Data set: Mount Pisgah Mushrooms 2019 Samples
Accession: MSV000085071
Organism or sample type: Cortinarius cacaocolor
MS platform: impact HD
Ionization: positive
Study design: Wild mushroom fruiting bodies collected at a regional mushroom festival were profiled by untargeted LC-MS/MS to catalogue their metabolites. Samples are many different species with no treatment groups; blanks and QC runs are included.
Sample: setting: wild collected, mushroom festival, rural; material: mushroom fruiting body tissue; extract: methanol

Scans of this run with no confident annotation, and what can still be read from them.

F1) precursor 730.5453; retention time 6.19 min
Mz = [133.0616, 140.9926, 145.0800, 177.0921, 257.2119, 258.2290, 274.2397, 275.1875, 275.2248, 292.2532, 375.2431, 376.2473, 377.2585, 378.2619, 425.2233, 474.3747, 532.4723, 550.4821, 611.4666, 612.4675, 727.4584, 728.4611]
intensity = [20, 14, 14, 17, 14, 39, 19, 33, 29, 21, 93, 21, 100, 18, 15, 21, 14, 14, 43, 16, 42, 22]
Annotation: Mass differences fit C6H12O6 to 550.4821.

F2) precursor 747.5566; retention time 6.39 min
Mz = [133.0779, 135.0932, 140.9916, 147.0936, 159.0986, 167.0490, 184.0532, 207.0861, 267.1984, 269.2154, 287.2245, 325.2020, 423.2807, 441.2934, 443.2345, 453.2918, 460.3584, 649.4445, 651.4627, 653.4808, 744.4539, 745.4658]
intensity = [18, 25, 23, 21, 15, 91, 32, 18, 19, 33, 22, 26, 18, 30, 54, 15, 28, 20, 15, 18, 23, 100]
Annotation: Not annotated.

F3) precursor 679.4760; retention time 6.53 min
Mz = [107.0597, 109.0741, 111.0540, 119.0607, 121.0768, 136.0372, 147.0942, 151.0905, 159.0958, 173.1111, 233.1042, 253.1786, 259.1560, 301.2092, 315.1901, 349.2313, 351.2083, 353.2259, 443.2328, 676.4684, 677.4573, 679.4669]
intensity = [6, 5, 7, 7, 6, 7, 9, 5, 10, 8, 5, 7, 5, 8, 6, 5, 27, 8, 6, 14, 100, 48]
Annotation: Low-mass fragments fit 119.0607 C7H7N2+, 107.0597 C6H7N2+.

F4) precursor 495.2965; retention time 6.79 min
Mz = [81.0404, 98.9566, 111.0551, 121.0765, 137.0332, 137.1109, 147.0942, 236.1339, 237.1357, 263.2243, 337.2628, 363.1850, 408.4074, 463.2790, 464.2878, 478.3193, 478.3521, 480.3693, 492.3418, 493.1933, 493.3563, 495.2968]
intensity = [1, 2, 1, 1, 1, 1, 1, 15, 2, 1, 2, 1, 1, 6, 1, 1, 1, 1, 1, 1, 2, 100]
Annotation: Low-mass fragments fit 121.0765 C7H9N2+, 111.0551 C5H7N2O+.

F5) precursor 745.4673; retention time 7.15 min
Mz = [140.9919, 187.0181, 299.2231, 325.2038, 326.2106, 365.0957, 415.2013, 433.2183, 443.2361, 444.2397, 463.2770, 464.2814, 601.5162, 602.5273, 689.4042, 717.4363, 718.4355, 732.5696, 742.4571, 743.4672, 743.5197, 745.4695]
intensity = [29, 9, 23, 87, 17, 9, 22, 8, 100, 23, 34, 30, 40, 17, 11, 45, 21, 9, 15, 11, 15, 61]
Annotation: Mass differences fit C2H4 to 717.4363, C4H8 to 689.4042.

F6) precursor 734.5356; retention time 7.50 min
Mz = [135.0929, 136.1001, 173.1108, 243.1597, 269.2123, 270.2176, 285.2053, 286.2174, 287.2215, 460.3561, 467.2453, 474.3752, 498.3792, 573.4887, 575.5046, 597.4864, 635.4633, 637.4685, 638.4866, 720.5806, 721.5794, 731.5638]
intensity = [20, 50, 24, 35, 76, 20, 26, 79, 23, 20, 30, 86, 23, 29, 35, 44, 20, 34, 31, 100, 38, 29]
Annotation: Tentative composition C39H77NO9P+. Another ion of the same compound would help confirm this.

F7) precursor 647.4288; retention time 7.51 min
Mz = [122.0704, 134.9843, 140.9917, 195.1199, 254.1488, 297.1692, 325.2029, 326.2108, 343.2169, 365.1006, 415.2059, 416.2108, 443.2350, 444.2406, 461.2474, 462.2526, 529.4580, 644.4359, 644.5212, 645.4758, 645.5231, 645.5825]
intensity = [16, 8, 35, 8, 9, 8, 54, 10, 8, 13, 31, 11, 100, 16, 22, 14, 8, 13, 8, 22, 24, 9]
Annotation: Low-mass fragments fit 122.0704 C6H8N3+.
